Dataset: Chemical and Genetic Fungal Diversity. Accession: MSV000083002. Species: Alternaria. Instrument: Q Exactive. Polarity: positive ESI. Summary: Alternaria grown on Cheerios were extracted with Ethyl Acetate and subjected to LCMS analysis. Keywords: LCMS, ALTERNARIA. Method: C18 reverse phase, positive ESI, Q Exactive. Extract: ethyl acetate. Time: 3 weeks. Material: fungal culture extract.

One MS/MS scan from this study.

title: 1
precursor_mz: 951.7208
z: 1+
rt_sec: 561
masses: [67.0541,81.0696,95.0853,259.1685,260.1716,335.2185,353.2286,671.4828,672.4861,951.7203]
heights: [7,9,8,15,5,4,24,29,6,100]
ann: ["C5H7+","C6H9+","C7H11+","C17H23O2+",null,"C18H32NaO4+","C18H34NaO5+","C39H68NaO7+",null,"precursor"]
Assignment: Tentative composition C57H100NaO9+.
